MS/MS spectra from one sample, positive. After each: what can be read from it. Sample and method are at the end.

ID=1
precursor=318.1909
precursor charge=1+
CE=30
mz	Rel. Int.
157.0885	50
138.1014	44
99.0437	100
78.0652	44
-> Ion formula probably C15H28NO6+. A better scan would help confirm this. Confidence 0.81. RT 12.4 min.

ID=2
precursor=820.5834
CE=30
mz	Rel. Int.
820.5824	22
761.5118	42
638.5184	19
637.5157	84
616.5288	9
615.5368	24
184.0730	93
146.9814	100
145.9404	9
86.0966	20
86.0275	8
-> Ion formula C47H83NO8P+; adduct and structure open. Likely class: Glycerophospholipids. A better scan would help confirm this. Confidence 0.92. RT 12.4 min.

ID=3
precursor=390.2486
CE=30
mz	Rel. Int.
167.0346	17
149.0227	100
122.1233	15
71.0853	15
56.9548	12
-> Ion formula probably C19H36NO7+. This ion alone may not settle the call. Confidence 0.63. RT 12.4 min.

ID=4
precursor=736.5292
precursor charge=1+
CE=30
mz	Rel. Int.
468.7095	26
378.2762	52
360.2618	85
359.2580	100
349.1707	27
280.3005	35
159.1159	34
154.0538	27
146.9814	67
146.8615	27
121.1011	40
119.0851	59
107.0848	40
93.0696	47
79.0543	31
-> Ion formula probably C42H75NO7P+. A better scan would help confirm this. Confidence 0.72. RT 12.4 min.

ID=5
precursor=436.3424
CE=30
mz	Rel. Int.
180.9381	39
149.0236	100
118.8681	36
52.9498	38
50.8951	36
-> Ion formula C26H46NO4+; adduct and structure open. A better scan would help confirm this. Much of the strong signal is not assigned to this ion. RT 12.4 min.

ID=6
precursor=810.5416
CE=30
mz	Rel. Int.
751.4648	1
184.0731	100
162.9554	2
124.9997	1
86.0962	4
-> Ion formula probably C43H82KNO8P+. The spectrum may be mixed. RT 12.4 min.

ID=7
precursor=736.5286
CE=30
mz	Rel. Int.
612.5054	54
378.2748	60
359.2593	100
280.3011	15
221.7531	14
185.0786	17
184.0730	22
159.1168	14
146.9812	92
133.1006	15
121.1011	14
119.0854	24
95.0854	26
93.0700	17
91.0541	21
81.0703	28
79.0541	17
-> Assigned ions: 95.0854 C7H11+, 81.0703 C6H9+. Ion formula probably C42H75NO7P+. Confidence 0.73. RT 12.4 min.

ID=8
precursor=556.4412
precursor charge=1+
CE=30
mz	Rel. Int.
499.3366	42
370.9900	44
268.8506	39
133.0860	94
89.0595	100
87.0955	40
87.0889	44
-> Assigned ions: 133.0860 C6H13O3+, 89.0595 C4H9O2+. [M+NH4]+ of C28H58O9; a weak lead is Octaethylene glycol monododecyl ether, CCCCCCCCCCCCOCCOCCOCCOCCOCCOCCOCCOCCO or something close to it. Much of the strong signal is not assigned to this ion. RT 12.4 min.

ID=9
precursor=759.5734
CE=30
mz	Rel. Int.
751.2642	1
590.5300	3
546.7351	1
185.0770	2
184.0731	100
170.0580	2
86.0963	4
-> Ion formula probably C42H81NO8P+. RT 12.4 min.

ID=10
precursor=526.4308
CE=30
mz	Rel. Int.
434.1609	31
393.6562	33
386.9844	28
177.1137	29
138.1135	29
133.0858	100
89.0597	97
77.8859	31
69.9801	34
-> Ion formula probably C27H60NO8+. Confidence 0.55. RT 12.4 min.

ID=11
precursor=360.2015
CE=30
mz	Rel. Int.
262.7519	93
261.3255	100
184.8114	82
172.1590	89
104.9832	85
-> Ion formula probably C17H30NO7+. This ion alone may not settle the call. Much of the strong signal is not assigned to this ion. RT 12.4 min.

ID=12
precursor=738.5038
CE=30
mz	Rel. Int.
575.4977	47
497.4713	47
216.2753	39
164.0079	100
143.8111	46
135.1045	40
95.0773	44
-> Peaks explained: 497.4713 C35H61O+, 164.0079 C2H8NNaO4P+. Ion formula probably C39H74NNaO8P+. Confidence 0.55. RT 12.4 min.

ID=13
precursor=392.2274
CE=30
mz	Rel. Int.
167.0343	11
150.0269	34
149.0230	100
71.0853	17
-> [M+NH4]+ of C18H30O8; a weak lead is CCC=CCC1C(CC(=O)O)CCC1OC1OC(CO)C(O)C(O)C1O or something close to it. The call may need more than this one scan. Confidence 0.51. The spectrum may be mixed. RT 12.4 min.
Structure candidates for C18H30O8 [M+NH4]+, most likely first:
- CCC=CCC1C(CC(=O)O)CCC1OC1OC(CO)C(O)C(O)C1O 27%
- CCC=CCC1CCC(OC2OC(CO)C(O)C(O)C2O)C1CC(=O)O 4%
- none of these 69%

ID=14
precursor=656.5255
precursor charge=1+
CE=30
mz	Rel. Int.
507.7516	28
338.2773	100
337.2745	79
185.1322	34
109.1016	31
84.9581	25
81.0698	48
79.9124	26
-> Fragments: 185.1322 C14H17+, 109.1016 C8H13+, 81.0698 C6H9+. Ion formula C41H70NO5+; adduct and structure open. RT 12.4 min.

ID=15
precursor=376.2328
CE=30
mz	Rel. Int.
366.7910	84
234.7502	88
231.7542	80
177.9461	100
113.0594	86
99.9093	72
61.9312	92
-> Ion formula probably C18H34NO7+. A better scan would help confirm this. Much of the strong signal is not assigned to this ion. RT 12.4 min.

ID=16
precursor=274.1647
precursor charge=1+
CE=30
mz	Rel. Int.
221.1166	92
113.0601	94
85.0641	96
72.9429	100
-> Likely formula C13H20O5 ([M+NH4]+, ion C13H24NO5+). A better scan would help confirm this. Confidence 0.91. RT 12.4 min.

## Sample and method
Acquired on: Thermo Orbitrap ID-X Tribrid
Method: positive mode lipidomics, C18
Run type: pooled QC
Sample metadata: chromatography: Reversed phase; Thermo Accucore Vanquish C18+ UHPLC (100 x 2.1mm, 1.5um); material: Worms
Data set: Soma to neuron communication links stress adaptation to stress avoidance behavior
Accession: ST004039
